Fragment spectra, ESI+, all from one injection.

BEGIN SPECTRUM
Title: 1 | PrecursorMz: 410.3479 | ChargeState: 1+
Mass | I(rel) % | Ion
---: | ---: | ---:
89.0597 | 100 | 
133.0860 | 58 | 
69.0702 | 46 | C5H9+
239.1489 | 41 | C10H23O6+ (loss of C11H25N)
57.0703 | 32 | C4H9+
95.0856 | 28 | C7H11+
71.0858 | 28 | C5H11+
83.0856 | 25 | C6H11+
81.0701 | 24 | C6H9+
130.0499 | 23 | 
109.1012 | 19 | C8H13+
107.0856 | 19 | C8H11+
85.1013 | 18 | C6H13+
133.1009 | 16 | C10H13+
END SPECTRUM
Tentative composition C21H48NO6+. Class: Organooxygen compounds. This scan alone may not settle the call. Estimated probability 0.87. Elutes at 4.7 min.

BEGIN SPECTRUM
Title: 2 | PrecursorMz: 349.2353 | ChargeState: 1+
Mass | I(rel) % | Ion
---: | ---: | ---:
349.2354 | 100 | precursor
95.0856 | 4 | C7H11+
81.0700 | 4 | C6H9+
119.0856 | 3 | C9H11+
331.1895 | 3 | 
107.0855 | 3 | C8H11+
69.0702 | 3 | C5H9+
93.0699 | 2 | C7H9+
109.1012 | 2 | C8H13+
133.1012 | 2 | C10H13+
67.0546 | 2 | C5H7+
83.0856 | 2 | C6H11+
135.1169 | 2 | C10H15+
317.2108 | 2 | 
END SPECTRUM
Ion C19H34NaO4+, likely [M+Na]+ of C19H34O4; structure open. Estimated probability 0.70. Elutes at 4.1 min.

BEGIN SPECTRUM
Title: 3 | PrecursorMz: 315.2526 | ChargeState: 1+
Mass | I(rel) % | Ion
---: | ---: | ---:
279.2315 | 100 | C18H31O2+ (loss of 2 H2O)
81.0700 | 89 | C6H9+
95.0855 | 78 | C7H11+
57.0704 | 78 | C4H9+
67.0546 | 57 | C5H7+
135.1169 | 53 | C10H15+ (loss of C8H20O4)
121.1012 | 48 | 
109.1012 | 48 | C8H13+
127.1118 | 42 | C8H15O+ (loss of C10H20O3)
71.0858 | 36 | C5H11+
69.0702 | 32 | C5H9+
93.0699 | 31 | C7H9+
141.1274 | 30 | C9H17O+ (loss of C9H18O3)
107.0856 | 26 | C8H11+
END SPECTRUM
Tentatively the lipid FA 18:1;O2 (C18H34O4, [M+H]+). Estimated probability 0.58. Elutes at 4.1 min.

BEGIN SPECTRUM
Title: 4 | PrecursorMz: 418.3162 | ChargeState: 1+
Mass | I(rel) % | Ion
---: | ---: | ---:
81.0700 | 100 | C6H9+
277.2159 | 74 | 
67.0545 | 69 | C5H7+
95.0855 | 68 | C7H11+
93.0699 | 64 | C7H9+
173.1177 | 54 | C9H17O3+
149.1325 | 52 | C11H17+
109.1012 | 49 | C8H13+
107.0855 | 47 | C8H11+
135.1168 | 42 | C10H15+
121.1012 | 41 | 
133.1012 | 38 | C10H13+
99.0805 | 38 | C6H11O+
159.1171 | 38 | C12H15+
END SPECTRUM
Tentative composition C22H44NO6+. This scan alone may not settle the call. Estimated probability 0.70. Elutes at 4.2 min.

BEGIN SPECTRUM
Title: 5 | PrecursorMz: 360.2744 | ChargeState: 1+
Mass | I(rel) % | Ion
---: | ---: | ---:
95.0855 | 100 | C7H11+
81.0700 | 86 | C6H9+
109.1012 | 86 | C8H13+
67.0546 | 78 | C5H7+
293.2106 | 72 | C18H29O3+ (loss of CH9NO2)
121.1012 | 67 | 
139.1117 | 61 | C9H15O+
279.2314 | 59 | C18H31O2+ (loss of CH7NO3)
93.0699 | 56 | C7H9+
173.1176 | 55 | C9H17O3+ (loss of C10H21NO2)
107.0855 | 50 | C8H11+
133.1012 | 50 | C10H13+
275.2002 | 45 | C18H27O2+ (loss of CH11NO3)
83.0856 | 42 | C6H11+
END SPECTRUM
Tentatively the lipid FA 18:2;O3 methyl ester (C19H34O5, [M+NH4]+). Estimated probability 0.51. Elutes at 4.3 min.

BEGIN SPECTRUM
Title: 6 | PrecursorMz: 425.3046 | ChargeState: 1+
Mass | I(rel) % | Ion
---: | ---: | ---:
69.0702 | 100 | C5H9+
407.2939 | 77 | C28H39O2+ (loss of H2O)
425.3076 | 57 | precursor
101.0710 | 51 | 
83.0857 | 41 | C6H11+
81.0700 | 38 | C6H9+
95.0855 | 32 | C7H11+
57.0704 | 29 | C4H9+
107.0855 | 27 | C8H11+
109.1012 | 25 | C8H13+
71.0858 | 22 | C5H11+
283.1687 | 22 | C19H23O2+ (loss of C9H18O)
173.0963 | 21 | C12H13O+
89.0597 | 20 | 
END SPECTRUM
Ion formula C28H41O3+; adduct and structure open. This scan alone may not settle the call. Estimated probability 0.98. Elutes at 4.6 min.

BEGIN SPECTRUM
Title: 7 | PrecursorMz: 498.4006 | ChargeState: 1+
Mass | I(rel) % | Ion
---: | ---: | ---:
89.0598 | 100 | C4H9O2+
272.1852 | 69 | C14H26NO4+
133.0860 | 60 | C6H13O3+
226.1802 | 34 | C13H24NO2+
57.0704 | 29 | C4H9+
95.0856 | 28 | C7H11+
85.1012 | 24 | C6H13+
93.0699 | 23 | C7H9+
71.0857 | 22 | C5H11+
81.0701 | 21 | C6H9+
97.1013 | 21 | C7H13+
125.0963 | 20 | C8H13O+
109.1012 | 20 | C8H13+
67.0546 | 18 | C5H7+
END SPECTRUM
Ion formula C25H56NO8+; adduct and structure open. Class: Organooxygen compounds. This scan alone may not settle the call. Estimated probability 0.96. Elutes at 4.7 min.

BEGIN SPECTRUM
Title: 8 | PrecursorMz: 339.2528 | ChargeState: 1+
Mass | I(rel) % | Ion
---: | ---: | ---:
321.2422 | 100 | C20H33O3+ (loss of H2O)
86.0601 | 21 | 
81.0700 | 20 | C6H9+
95.0855 | 19 | C7H11+
71.0858 | 16 | C5H11+
179.1432 | 16 | C12H19O+ (loss of C8H16O3)
69.0702 | 15 | C5H9+
135.1169 | 14 | C10H15+
278.2112 | 14 | 
292.2267 | 13 | 
67.0546 | 12 | C5H7+
107.0855 | 12 | C8H11+
93.0700 | 11 | C7H9+
109.1012 | 11 | C8H13+
END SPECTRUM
Ion C20H35O4+, likely [M+H]+ of C20H34O4; structure open. Estimated probability 0.79. Elutes at 4.5 min.

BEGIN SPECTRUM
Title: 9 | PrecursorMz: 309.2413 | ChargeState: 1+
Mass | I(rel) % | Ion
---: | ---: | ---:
277.2158 | 100 | C18H29O2+ (loss of CH4O)
81.0700 | 67 | C6H9+
95.0855 | 54 | C7H11+
67.0545 | 52 | C5H7+
71.0858 | 49 | C5H11+
93.0699 | 46 | C7H9+
83.0856 | 45 | C6H11+
57.0703 | 40 | C4H9+
69.0702 | 40 | C5H9+
107.0855 | 36 | C8H11+
151.1118 | 36 | C10H15O+ (loss of C9H18O2)
109.1012 | 35 | C8H13+
133.1013 | 34 | C10H13+ (loss of C9H20O3)
309.2416 | 34 | precursor
END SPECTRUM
Tentatively the lipid FA 18:3;O methyl ester (C19H32O3, [M+H]+). Estimated probability 0.62. Elutes at 4.7 min.

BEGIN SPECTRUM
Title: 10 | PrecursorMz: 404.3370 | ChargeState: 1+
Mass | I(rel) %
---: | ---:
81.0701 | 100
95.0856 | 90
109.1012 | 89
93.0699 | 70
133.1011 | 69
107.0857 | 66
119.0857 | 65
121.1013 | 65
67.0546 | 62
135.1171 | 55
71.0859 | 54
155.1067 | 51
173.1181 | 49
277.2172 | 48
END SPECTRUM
Formula candidates: C22H46NO5+ (91% of fragment height). If right, neutral C22H42O5, [M+NH4]+. If C22H46NO5+: main product ions: 173.1181 C9H17O3+, 155.1067 C9H15O2+, 135.1171 C10H15+, 133.1011 C10H13+, 119.0857 C9H11+, 109.1012 C8H13+, 107.0857 C8H11+, 95.0856 C7H11+, 93.0699 C7H9+, 81.0701 C6H9+, 71.0859 C5H11+, 67.0546 C5H7+. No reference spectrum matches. Elutes at 4.0 min.

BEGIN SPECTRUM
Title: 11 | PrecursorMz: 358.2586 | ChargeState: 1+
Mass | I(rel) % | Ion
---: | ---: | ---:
95.0855 | 100 | C7H11+
83.0856 | 73 | C6H11+
265.2522 | 66 | C18H33O+ (loss of CH3NO4)
81.0700 | 64 | C6H9+
121.1011 | 55 | 
109.1012 | 50 | C8H13+
69.0702 | 50 | C5H9+
97.1012 | 45 | C7H13+
67.0545 | 44 | C5H7+
107.0855 | 42 | C8H11+
93.0699 | 39 | C7H9+
167.1430 | 37 | C11H19O+ (loss of C8H17NO4)
55.0547 | 36 | C4H7+
125.0961 | 33 | C8H13O+
END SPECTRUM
Tentative composition C19H36NO5+. Estimated probability 0.80. Elutes at 4.7 min.

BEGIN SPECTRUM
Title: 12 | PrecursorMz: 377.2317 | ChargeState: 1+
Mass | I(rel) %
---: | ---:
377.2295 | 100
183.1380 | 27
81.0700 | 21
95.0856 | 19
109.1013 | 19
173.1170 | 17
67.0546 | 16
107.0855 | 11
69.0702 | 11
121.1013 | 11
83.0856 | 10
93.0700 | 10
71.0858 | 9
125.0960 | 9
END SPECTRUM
Formula candidates: C22H33O5+ (100% of fragment height). If C22H33O5+: assigned ions: 183.1380 C11H19O2+, 173.1170 C9H17O3+, 125.0960 C8H13O+, 109.1013 C8H13+, 107.0855 C8H11+, 95.0856 C7H11+, 93.0700 C7H9+, 83.0856 C6H11+, 81.0700 C6H9+, 71.0858 C5H11+, 69.0702 C5H9+, 67.0546 C5H7+. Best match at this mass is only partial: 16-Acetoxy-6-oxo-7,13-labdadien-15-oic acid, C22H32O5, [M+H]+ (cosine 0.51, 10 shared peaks). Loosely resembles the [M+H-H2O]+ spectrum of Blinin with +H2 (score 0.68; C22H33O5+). Elutes at 4.2 min.

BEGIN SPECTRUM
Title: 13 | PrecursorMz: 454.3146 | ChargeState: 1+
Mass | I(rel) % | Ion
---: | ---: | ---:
454.3142 | 100 | precursor
140.0682 | 83 | 
81.0700 | 80 | C6H9+
95.0856 | 71 | C7H11+
109.1013 | 62 | C8H13+
69.0702 | 55 | C5H9+
142.1226 | 51 | C8H16NO+
121.1013 | 47 | 
93.0699 | 44 | C7H9+
107.0855 | 44 | C8H11+
83.0857 | 40 | C6H11+
119.0855 | 37 | C9H11+
133.1012 | 37 | C10H13+
67.0545 | 36 | C5H7+
END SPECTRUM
Tentative composition C25H44NO6+. This scan alone may not settle the call. Estimated probability 0.71. Elutes at 4.2 min.

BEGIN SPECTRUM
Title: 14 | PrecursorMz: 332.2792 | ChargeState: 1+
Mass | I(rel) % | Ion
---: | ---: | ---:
57.0704 | 100 | C4H9+
81.0701 | 85 | C6H9+
279.2314 | 66 | C18H31O2+ (loss of 2 H2O + NH3)
67.0546 | 63 | C5H7+
127.1118 | 58 | C8H15O+
95.0856 | 52 | C7H11+
109.1012 | 50 | C8H13+
121.1012 | 44 | 
135.1169 | 40 | C10H15+ (loss of C8H23NO4)
71.0858 | 30 | C5H11+
93.0699 | 29 | C7H9+
123.1168 | 28 | C9H15+
141.1275 | 27 | C9H17O+ (loss of C9H21NO3)
69.0702 | 26 | C5H9+
END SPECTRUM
Tentatively the lipid FA 18:1;O2 (C18H34O4, [M+NH4]+). Estimated probability 0.51. Elutes at 4.1 min.

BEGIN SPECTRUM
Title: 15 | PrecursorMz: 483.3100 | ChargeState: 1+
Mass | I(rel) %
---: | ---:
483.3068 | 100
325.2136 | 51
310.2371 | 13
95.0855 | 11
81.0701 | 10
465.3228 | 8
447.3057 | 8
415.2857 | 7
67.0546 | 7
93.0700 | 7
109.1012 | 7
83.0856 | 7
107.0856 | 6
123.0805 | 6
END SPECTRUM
Fragments with one fitting formula: 123.0805 C8H11O+, 109.1012 C8H13+, 107.0856 C8H11+, 95.0855 C7H11+, 93.0700 C7H9+, 83.0856 C6H11+, 81.0701 C6H9+, 67.0546 C5H7+. Formula: undetermined. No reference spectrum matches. Elutes at 4.5 min.

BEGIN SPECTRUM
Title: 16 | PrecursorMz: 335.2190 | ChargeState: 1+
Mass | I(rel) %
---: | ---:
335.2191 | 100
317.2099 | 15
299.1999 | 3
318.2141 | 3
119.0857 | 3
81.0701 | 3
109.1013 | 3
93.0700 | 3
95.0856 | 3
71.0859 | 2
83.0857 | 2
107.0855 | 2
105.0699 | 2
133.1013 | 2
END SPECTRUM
Precursor loses H2O to 317.2099. Fragments with one fitting formula: 133.1013 C10H13+, 119.0857 C9H11+, 109.1013 C8H13+, 107.0855 C8H11+, 105.0699 C8H9+, 95.0856 C7H11+, 93.0700 C7H9+, 83.0857 C6H11+, 81.0701 C6H9+, 71.0859 C5H11+. Formula candidates: C18H32NaO4+ (81% of fragment height). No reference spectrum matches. Elutes at 4.1 min.

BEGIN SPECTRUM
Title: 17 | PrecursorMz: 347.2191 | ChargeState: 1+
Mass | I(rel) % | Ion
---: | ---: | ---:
347.2195 | 100 | precursor
95.0855 | 21 | C7H11+
81.0700 | 15 | C6H9+
109.1012 | 12 | C8H13+
67.0545 | 10 | C5H7+
279.2313 | 10 | C18H31O2+ (loss of CHNaO2)
121.1011 | 8 | 
173.1172 | 8 | C9H17O3+ (loss of C10H15NaO)
71.0858 | 8 | C5H11+
83.0856 | 8 | C6H11+
57.0703 | 8 | C4H9+
93.0698 | 8 | C7H9+
107.0855 | 7 | C8H11+
159.1016 | 6 | C8H15O3+ (loss of C11H17NaO)
END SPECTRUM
Ion C19H32NaO4+, likely [M+Na]+ of C19H32O4; structure open. Estimated probability 0.78. Elutes at 4.2 min.

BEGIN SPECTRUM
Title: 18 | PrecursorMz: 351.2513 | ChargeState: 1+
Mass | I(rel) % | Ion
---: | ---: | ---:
351.2513 | 100 | precursor
81.0701 | 6 | C6H9+
95.0856 | 6 | C7H11+
333.2043 | 5 | 
67.0546 | 4 | C5H7+
93.0701 | 4 | C7H9+
107.0855 | 4 | C8H11+
121.1013 | 3 | 
109.1013 | 3 | C8H13+
69.0702 | 3 | C5H9+
119.0856 | 3 | C9H11+
309.1730 | 3 | 
135.1169 | 3 | C10H15+
319.2262 | 3 | C20H31O3+ (loss of CH4O)
END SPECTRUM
Tentatively the lipid MG 18:3;O (C21H36O5, [M+H-H2O]+). Estimated probability 0.62. Elutes at 4.1 min.

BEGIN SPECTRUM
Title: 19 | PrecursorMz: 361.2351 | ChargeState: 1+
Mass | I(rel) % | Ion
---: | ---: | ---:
361.2352 | 100 | precursor
109.1013 | 27 | C8H13+
173.1174 | 25 | C9H17O3+ (loss of C11H17NaO)
95.0855 | 17 | C7H11+
293.2105 | 15 | C18H29O3+ (loss of C2H5NaO)
81.0700 | 15 | C6H9+
67.0545 | 13 | C5H7+
155.1066 | 10 | C9H15O2+
107.0855 | 10 | C8H11+
71.0858 | 9 | C5H11+
121.1011 | 9 | 
191.1796 | 9 | C14H23+ (loss of C6H11NaO4)
83.0856 | 8 | C6H11+
93.0699 | 8 | C7H9+
END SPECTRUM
Ion C20H34NaO4+, likely [M+Na]+ of C20H34O4; structure open. Estimated probability 0.78. Elutes at 4.6 min.

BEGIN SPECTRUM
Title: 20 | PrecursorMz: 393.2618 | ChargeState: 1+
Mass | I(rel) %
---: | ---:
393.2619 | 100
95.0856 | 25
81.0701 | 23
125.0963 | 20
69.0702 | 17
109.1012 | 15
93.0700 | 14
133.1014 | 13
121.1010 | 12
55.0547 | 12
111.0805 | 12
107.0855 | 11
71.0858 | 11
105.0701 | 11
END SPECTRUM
Fragments with one fitting formula: 133.1014 C10H13+, 125.0963 C8H13O+, 111.0805 C7H11O+, 109.1012 C8H13+, 107.0855 C8H11+, 105.0701 C8H9+, 95.0856 C7H11+, 93.0700 C7H9+, 81.0701 C6H9+, 71.0858 C5H11+, 69.0702 C5H9+, 55.0547 C4H7+. Formula: undetermined. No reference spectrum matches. Elutes at 4.3 min.

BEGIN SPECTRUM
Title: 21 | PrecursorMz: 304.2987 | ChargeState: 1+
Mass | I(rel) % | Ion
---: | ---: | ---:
304.2992 | 100 | precursor
91.0542 | 54 | C7H7+
212.2373 | 28 | C14H30N+ (loss of C7H8)
58.0656 | 18 | C3H8N+
93.0699 | 8 | C7H9+
81.0700 | 8 | C6H9+
95.0855 | 8 | C7H11+
105.0698 | 7 | C8H9+ (loss of C13H29N)
107.0855 | 7 | C8H11+ (loss of C13H27N)
121.1010 | 6 | 
119.0856 | 5 | C9H11+ (loss of C12H27N)
133.1012 | 5 | C10H13+ (loss of C11H25N)
67.0545 | 5 | C5H7+
69.0702 | 5 | C5H9+
END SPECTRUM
Likely Benzododecinium, CCCCCCCCCCCC[N+](C)(C)Cc1ccccc1 or a close isomer (C21H38N, [M]+). Class: Benzene and substituted derivatives. This scan alone may not settle the call. Estimated probability 0.81. Elutes at 4.4 min.
Candidates for C21H38N [M]+, with the chance of each: 0.81 Benzododecinium, CCCCCCCCCCCC[N+](C)(C)Cc1ccccc1; 0.19 not listed

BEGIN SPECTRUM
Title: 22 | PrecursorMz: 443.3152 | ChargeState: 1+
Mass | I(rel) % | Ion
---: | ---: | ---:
81.0700 | 100 | C6H9+
69.0702 | 35 | C5H9+
443.3148 | 29 | precursor
83.0856 | 9 | C6H11+
57.0703 | 6 | C4H9+
79.0544 | 3 | 
END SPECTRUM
Ion C28H43O4+, likely [M+H]+ of C28H42O4; structure open. Estimated probability 0.86. Elutes at 4.5 min.

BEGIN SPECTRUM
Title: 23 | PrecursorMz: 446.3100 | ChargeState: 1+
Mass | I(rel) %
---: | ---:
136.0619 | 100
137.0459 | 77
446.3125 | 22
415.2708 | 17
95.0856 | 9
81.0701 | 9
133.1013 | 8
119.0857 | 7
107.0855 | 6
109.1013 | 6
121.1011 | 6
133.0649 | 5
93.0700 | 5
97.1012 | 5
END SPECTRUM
Fragments with one fitting formula: 137.0459 C5H5N4O+, 136.0619 C5H6N5+, 133.1013 C10H13+, 119.0857 C9H11+, 109.1013 C8H13+, 107.0855 C8H11+, 95.0856 C7H11+, 93.0700 C7H9+, 81.0701 C6H9+. Formula: undetermined. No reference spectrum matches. Elutes at 4.1 min.

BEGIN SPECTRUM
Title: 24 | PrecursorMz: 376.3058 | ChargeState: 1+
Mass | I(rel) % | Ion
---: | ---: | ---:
173.1174 | 100 | C9H17O3+
71.0494 | 90 | C4H7O+
187.1329 | 88 | C10H19O3+ (loss of C10H23NO2)
155.1067 | 68 | C9H15O2+
109.1012 | 52 | C8H13+
241.1792 | 49 | 
81.0700 | 47 | C6H9+
67.0546 | 38 | C5H7+
177.1274 | 36 | C12H17O+ (loss of C8H25NO4)
203.1278 | 36 | C10H19O4+ (loss of C10H23NO)
125.0961 | 35 | C8H13O+
277.2159 | 34 | C18H29O2+ (loss of C2H13NO3)
159.1169 | 31 | C12H15+
99.0805 | 27 | C6H11O+
END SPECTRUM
Ion C20H42NO5+, likely [M+NH4]+ of C20H38O5; structure open. Estimated probability 0.90. Elutes at 4.0 min.

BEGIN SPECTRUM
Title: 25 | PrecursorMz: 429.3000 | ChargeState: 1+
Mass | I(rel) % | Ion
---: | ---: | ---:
148.0605 | 100 | 
130.0500 | 94 | 
81.0701 | 57 | C6H9+
119.0857 | 43 | C9H11+
95.0856 | 40 | C7H11+
84.0445 | 33 | 
109.1013 | 32 | C8H13+
133.1013 | 29 | C10H13+
69.0701 | 27 | C5H9+
102.0550 | 27 | 
93.0700 | 26 | C7H9+
107.0856 | 25 | C8H11+
101.0710 | 24 | 
121.1011 | 23 | 
END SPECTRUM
Tentative composition C27H41O4+. Estimated probability 0.56. Elutes at 4.1 min.

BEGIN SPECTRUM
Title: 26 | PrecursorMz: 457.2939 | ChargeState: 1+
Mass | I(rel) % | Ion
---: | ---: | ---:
81.0700 | 100 | C6H9+
312.1951 | 52 | 
69.0702 | 41 | C5H9+
71.0858 | 39 | C5H11+
95.0855 | 32 | C7H11+
109.1012 | 25 | C8H13+
107.0855 | 23 | C8H11+
121.1011 | 22 | 
358.2013 | 22 | 
457.2884 | 22 | 
83.0856 | 20 | C6H11+
99.0805 | 20 | C6H11O+
93.0699 | 18 | C7H9+
313.1988 | 18 | 
END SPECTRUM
Tentative composition C28H41O5+. Estimated probability 0.55. Elutes at 4.4 min.

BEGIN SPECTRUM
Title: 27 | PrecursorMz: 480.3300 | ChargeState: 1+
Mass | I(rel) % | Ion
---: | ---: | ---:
153.0911 | 100 | C9H13O2+
135.0805 | 50 | C9H11O+
93.0699 | 45 | C7H9+
223.0966 | 40 | C12H15O4+
69.0702 | 28 | C5H9+
147.1169 | 25 | C11H15+
107.0855 | 24 | C8H11+
95.0855 | 21 | C7H11+
480.3325 | 20 | precursor
109.1013 | 17 | C8H13+
83.0856 | 15 | C6H11+
207.1381 | 14 | C13H19O2+
81.0700 | 14 | C6H9+
133.1011 | 11 | C10H13+
END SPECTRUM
Ion C27H46NO6+, likely [M+NH4]+ of C27H42O6; structure open. Estimated probability 0.85. Elutes at 4.4 min.

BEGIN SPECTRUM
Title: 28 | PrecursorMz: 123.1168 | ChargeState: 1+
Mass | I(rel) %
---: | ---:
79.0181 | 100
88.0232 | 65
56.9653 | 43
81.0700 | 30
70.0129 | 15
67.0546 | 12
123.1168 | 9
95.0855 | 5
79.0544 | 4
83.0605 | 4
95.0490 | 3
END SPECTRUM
Tentative composition C9H15+. Much of the strong signal is not assigned to this ion. Elutes at 4.2 min.

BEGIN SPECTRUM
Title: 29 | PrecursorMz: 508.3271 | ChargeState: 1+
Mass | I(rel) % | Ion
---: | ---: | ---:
69.0702 | 100 | C5H9+
331.1537 | 70 | 
455.2787 | 58 | C28H39O5+ (loss of 2 H2O + NH3)
437.2683 | 53 | C28H37O4+ (loss of H9NO3)
83.0856 | 49 | C6H11+
163.1482 | 44 | C12H19+
81.0700 | 43 | C6H9+
139.0754 | 43 | C8H11O2+
95.0856 | 42 | C7H11+
93.0698 | 38 | C7H9+
107.0855 | 37 | C8H11+
109.1012 | 31 | C8H13+
317.2113 | 28 | C20H29O3+ (loss of C8H17NO4)
165.0548 | 26 | C9H9O3+
END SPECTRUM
Tentative composition C28H46NO7+. Estimated probability 0.55. Elutes at 4.3 min.

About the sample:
Source given for the study: environmental samples
Instrument: Q Exactive
Preparation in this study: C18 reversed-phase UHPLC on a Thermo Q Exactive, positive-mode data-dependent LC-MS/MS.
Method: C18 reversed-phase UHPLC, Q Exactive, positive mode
Title: EMP 500 Metabolomics
Tags: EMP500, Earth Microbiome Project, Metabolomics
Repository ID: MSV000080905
